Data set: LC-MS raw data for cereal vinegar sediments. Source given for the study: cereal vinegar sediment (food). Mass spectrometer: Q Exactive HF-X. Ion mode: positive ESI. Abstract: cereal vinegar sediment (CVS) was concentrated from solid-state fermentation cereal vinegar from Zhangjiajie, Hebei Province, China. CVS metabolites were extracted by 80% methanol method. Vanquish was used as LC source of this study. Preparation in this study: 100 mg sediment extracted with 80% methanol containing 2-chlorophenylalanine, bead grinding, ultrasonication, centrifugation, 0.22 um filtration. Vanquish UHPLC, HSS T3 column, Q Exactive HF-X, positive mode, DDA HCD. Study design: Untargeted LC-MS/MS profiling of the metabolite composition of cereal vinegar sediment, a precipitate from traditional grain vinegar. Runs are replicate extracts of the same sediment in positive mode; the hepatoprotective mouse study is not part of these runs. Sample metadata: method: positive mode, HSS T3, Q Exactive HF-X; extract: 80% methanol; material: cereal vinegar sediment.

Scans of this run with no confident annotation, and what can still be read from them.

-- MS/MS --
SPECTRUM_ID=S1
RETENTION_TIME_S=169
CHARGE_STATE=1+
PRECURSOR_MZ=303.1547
72.082 [37][C4H10N+] 84.045 [10][C4H6NO+] 97.029 [20][C5H5O2+] 102.056 [6][C4H8NO2+] 122.061 [6][C7H8NO+]
123.064 [7] 128.071 [100][C6H10NO2+] 130.050 [21][C5H8NO3+] 140.071 [9][C7H10NO2+] 141.075 [8]
142.051 [10][C6H8NO3+] 170.999 [7] 187.072 [18][C7H11N2O4+] 201.124 [18][C9H17N2O3+] 205.082 [28][C7H13N2O5+ loss of C6H10O]
207.076 [7] 225.088 [16][C10H13N2O4+ loss of C3H10O2] 229.120 [6][C10H17N2O4+ loss of C3H6O2] 232.041 [7] 238.072 [7]
249.087 [7] 257.113 [66] 267.099 [10] 268.082 [6] 285.111 [27]
285.149 [9] 286.094 [16] 286.135 [6]
-> Best ion formula, uncertain: C13H23N2O6+.

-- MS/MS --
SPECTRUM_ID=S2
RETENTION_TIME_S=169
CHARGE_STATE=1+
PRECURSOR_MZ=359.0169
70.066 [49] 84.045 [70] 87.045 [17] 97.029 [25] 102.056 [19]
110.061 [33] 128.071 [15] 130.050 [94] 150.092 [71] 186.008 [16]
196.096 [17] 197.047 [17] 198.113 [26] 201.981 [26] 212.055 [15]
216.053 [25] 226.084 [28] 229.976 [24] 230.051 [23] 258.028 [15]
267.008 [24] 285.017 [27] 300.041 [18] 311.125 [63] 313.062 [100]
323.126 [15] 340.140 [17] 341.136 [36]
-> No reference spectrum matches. No formula scored well. Precursor loses C2H2O3 to 285.017, C5H7NO3 to 229.976. Small ions: 150.092 C9H12NO+, 130.050 C5H8NO3+, 110.061 C6H8NO+, 102.056 C4H8NO2+, 97.029 C5H5O2+, 87.045 C4H7O2+, 84.045 C4H6NO+, 70.066 C4H8N+. Possible markers: 84.045 (glutamate or glutamine fragment), 70.066 (proline immonium).

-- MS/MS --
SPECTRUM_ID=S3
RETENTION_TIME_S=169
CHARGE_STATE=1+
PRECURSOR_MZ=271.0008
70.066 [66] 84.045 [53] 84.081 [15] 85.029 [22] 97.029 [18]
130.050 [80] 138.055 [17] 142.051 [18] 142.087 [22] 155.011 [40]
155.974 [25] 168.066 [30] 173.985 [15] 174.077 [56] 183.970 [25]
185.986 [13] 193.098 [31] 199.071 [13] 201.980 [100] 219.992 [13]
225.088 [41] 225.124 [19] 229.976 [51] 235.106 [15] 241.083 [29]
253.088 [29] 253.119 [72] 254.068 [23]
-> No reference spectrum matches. No formula scored well. Small ions: 97.029 C5H5O2+, 85.029 C4H5O2+, 70.066 C4H8N+. Possible markers: 70.066 (proline immonium).

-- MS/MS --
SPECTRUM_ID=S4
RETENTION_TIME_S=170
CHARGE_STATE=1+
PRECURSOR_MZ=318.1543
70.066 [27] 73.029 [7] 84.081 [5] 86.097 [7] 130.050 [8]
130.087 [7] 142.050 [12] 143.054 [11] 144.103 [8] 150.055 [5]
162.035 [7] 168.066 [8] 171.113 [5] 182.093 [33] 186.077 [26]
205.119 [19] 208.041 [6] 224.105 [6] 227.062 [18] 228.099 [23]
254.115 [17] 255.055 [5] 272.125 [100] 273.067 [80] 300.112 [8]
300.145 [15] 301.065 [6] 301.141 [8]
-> Best ion formula, uncertain: C14H24NO7+. The call may need more than this one scan.

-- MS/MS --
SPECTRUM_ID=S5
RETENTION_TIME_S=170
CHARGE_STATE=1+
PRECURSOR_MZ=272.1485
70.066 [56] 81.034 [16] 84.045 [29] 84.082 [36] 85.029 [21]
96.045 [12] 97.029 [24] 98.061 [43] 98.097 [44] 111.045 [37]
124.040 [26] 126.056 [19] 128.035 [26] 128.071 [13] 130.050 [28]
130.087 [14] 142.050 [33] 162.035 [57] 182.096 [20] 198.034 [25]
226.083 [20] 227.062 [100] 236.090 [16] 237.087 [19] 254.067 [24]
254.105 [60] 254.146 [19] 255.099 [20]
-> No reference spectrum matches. No formula scored well. Small ions: 142.050 C6H8NO3+, 130.087 C6H12NO2+, 130.050 C5H8NO3+, 128.071 C6H10NO2+, 128.035 C5H6NO3+, 126.056 C6H8NO2+, 124.040 C6H6NO2+, 111.045 C6H7O2+, 98.097 C6H12N+, 98.061 C5H8NO+, 97.029 C5H5O2+, 96.045 C5H6NO+, 85.029 C4H5O2+, 84.082 C5H10N+, 84.045 C4H6NO+, 81.034 C5H5O+, 70.066 C4H8N+. Possible markers: 84.082 (lysine or pipecolate immonium), 84.045 (glutamate or glutamine fragment), 70.066 (proline immonium).

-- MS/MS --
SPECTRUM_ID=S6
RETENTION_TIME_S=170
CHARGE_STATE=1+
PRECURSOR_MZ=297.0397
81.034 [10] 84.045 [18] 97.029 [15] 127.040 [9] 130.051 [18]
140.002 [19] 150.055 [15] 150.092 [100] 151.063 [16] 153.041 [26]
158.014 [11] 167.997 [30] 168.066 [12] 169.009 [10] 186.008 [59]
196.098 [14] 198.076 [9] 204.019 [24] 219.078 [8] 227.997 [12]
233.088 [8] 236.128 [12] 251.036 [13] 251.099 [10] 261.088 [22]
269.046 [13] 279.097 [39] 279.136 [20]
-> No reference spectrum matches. No formula scored well. Precursor loses CO to 269.046, CH2O2 to 251.036, C5H7NO3 to 167.997. Small ions: 130.051 C5H8NO3+, 127.040 C6H7O3+, 97.029 C5H5O2+, 84.045 C4H6NO+, 81.034 C5H5O+. Possible markers: 84.045 (glutamate or glutamine fragment).

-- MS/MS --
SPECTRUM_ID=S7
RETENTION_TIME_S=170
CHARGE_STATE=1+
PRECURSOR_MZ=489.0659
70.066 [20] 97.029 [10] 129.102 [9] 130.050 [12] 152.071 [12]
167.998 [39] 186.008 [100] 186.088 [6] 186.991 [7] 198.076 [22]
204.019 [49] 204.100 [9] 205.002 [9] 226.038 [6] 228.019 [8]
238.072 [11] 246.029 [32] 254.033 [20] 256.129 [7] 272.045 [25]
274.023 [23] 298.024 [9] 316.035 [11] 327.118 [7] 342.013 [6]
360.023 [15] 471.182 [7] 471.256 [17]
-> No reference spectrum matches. No formula scored well. Small ions: 152.071 C8H10NO2+, 130.050 C5H8NO3+, 97.029 C5H5O2+, 70.066 C4H8N+. Possible markers: 70.066 (proline immonium).

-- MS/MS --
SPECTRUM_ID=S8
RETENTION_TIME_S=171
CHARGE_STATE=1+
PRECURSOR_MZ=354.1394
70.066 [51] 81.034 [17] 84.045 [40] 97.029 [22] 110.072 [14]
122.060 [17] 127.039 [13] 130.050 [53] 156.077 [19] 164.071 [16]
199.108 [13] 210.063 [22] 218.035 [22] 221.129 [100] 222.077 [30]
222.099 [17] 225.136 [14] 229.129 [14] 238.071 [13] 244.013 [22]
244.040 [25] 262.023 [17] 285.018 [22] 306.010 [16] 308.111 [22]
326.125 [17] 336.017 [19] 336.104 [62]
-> Best ion formula, uncertain: C13H24NO10+.

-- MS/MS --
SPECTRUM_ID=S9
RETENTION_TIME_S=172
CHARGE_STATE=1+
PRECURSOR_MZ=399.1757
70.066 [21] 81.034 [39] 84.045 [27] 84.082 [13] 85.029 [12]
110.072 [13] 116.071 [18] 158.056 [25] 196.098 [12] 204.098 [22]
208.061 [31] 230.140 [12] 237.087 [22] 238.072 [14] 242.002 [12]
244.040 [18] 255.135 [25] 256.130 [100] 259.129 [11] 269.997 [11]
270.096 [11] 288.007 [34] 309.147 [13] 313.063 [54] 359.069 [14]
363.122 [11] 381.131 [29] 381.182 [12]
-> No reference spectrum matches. No formula scored well. Precursor loses C8H13NO5 to 196.098. Small ions: 116.071 C5H10NO2+, 110.072 C5H8N3+, 85.029 C4H5O2+, 84.082 C5H10N+, 84.045 C4H6NO+, 81.034 C5H5O+, 70.066 C4H8N+. Possible markers: 84.045 (glutamate or glutamine fragment), 70.066 (proline immonium).

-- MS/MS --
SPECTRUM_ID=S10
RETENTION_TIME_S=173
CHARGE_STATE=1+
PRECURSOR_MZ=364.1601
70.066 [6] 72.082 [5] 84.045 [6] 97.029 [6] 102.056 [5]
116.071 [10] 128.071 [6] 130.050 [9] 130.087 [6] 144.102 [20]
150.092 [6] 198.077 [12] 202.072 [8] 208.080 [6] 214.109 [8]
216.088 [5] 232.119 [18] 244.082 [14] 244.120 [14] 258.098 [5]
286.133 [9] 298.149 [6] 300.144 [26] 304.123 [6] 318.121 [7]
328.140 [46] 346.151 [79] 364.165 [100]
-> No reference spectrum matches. No formula scored well. Precursor loses H2O to 346.151, 2 H2O to 328.140, C5H8O4 to 232.119. Small ions: 144.102 C7H14NO2+, 130.087 C6H12NO2+, 130.050 C5H8NO3+, 128.071 C6H10NO2+, 116.071 C5H10NO2+, 102.056 C4H8NO2+, 97.029 C5H5O2+, 84.045 C4H6NO+, 72.082 C4H10N+, 70.066 C4H8N+.

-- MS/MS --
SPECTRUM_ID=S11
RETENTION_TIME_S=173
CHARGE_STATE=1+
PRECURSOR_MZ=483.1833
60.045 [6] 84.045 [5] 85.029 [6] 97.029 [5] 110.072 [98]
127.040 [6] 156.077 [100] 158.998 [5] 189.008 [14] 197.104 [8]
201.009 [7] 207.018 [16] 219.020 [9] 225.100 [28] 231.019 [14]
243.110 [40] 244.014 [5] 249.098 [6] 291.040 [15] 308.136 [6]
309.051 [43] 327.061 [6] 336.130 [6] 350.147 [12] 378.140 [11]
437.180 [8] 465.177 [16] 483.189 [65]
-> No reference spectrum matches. No formula scored well. Small ions: 156.077 C6H10N3O2+, 127.040 C6H7O3+, 110.072 C5H8N3+, 97.029 C5H5O2+, 85.029 C4H5O2+, 84.045 C4H6NO+, 60.045 C2H6NO+. Possible markers: 110.072 (histidine immonium).

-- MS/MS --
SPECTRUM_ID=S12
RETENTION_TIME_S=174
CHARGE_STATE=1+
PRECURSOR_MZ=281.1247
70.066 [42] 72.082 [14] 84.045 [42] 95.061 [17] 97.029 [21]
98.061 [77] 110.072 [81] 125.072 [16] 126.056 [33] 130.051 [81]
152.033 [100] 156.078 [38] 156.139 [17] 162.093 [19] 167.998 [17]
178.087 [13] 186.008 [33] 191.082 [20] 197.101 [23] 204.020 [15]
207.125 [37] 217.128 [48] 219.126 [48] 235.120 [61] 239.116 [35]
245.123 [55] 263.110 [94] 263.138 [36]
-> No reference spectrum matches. No formula scored well. Precursor loses C2H2O to 239.116, CH2O2 to 235.120, C2H2O3 to 207.125. Small ions: 156.078 C6H10N3O2+, 130.051 C5H8NO3+, 126.056 C6H8NO2+, 125.072 C6H9N2O+, 110.072 C5H8N3+, 98.061 C5H8NO+, 97.029 C5H5O2+, 95.061 C5H7N2+, 84.045 C4H6NO+, 70.066 C4H8N+. Possible markers: 110.072 (histidine immonium), 84.045 (glutamate or glutamine fragment), 70.066 (proline immonium).

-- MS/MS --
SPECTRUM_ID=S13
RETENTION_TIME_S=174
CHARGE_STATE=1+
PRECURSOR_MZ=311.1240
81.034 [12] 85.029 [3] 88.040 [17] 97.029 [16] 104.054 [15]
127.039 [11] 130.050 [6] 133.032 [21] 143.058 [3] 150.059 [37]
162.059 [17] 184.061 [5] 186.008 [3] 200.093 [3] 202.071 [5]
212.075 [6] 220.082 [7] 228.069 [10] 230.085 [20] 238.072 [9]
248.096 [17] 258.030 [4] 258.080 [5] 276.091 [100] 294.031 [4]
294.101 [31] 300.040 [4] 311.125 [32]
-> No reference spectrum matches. No formula scored well. Small ions: 130.050 C5H8NO3+, 127.039 C6H7O3+, 97.029 C5H5O2+, 88.040 C3H6NO2+, 81.034 C5H5O+.

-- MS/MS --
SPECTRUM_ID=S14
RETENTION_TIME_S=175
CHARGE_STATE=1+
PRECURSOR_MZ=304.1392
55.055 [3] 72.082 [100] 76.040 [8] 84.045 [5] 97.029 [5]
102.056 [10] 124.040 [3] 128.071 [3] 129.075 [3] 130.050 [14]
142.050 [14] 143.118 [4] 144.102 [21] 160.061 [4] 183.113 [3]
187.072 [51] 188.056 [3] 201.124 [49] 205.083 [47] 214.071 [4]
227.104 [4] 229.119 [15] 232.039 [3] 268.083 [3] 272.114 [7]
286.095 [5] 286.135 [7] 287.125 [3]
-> Best ion formula, uncertain: C13H22NO7+.

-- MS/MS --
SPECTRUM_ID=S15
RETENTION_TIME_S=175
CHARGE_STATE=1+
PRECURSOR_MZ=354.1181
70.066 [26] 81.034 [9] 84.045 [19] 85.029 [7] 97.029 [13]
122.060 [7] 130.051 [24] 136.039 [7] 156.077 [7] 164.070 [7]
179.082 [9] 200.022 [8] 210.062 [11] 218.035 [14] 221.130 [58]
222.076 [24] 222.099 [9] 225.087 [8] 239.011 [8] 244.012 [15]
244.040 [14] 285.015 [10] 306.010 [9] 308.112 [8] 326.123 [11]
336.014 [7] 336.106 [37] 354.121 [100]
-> Reads as calcium adduct ion (CaC11H23N4O5Na+).

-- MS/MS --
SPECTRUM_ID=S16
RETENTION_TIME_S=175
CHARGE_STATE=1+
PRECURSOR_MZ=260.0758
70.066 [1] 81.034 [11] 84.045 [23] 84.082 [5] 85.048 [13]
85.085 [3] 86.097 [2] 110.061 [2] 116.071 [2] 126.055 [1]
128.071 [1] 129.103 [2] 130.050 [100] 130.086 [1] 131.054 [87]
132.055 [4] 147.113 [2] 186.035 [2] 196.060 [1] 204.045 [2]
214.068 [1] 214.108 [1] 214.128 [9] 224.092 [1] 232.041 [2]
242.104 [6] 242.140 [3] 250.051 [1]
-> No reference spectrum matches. No formula scored well. Precursor loses C6H8O6 to 84.045. Small ions: 130.050 C5H8NO3+, 84.045 C4H6NO+, 81.034 C5H5O+. Possible markers: 84.045 (glutamate or glutamine fragment).

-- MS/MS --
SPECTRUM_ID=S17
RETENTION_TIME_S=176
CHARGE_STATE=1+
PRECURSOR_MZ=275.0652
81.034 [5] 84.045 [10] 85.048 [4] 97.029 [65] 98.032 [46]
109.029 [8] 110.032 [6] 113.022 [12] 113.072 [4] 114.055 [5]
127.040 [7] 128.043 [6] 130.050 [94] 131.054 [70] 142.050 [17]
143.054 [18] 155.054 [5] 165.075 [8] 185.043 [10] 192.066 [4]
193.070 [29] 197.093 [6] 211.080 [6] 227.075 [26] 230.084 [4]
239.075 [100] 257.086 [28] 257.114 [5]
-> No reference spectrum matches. No formula scored well. Small ions: 142.050 C6H8NO3+, 130.050 C5H8NO3+, 127.040 C6H7O3+, 114.055 C5H8NO2+, 109.029 C6H5O2+, 97.029 C5H5O2+, 84.045 C4H6NO+.

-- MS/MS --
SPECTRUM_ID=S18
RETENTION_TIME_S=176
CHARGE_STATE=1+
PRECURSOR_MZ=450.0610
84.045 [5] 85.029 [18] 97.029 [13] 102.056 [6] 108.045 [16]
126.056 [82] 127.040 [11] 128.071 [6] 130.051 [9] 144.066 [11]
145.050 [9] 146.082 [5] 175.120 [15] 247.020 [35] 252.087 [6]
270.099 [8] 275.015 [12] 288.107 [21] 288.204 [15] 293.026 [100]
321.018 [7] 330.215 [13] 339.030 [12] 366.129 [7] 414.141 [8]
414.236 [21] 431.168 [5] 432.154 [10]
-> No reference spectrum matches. No formula scored well. Small ions: 145.050 C6H9O4+, 144.066 C6H10NO3+, 130.051 C5H8NO3+, 128.071 C6H10NO2+, 127.040 C6H7O3+, 126.056 C6H8NO2+, 108.045 C6H6NO+, 102.056 C4H8NO2+, 97.029 C5H5O2+, 85.029 C4H5O2+.

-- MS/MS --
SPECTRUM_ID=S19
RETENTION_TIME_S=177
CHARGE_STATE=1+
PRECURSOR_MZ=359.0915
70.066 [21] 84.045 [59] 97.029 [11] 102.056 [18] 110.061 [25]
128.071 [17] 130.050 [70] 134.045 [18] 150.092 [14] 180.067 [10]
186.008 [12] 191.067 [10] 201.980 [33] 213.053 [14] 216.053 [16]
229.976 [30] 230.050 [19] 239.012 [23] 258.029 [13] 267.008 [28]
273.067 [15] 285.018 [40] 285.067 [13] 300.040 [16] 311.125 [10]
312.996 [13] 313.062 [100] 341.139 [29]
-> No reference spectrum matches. No formula scored well. Precursor loses C5H7NO3 to 230.050. Small ions: 130.050 C5H8NO3+, 128.071 C6H10NO2+, 110.061 C6H8NO+, 102.056 C4H8NO2+, 97.029 C5H5O2+, 84.045 C4H6NO+, 70.066 C4H8N+. Possible markers: 84.045 (glutamate or glutamine fragment), 70.066 (proline immonium).
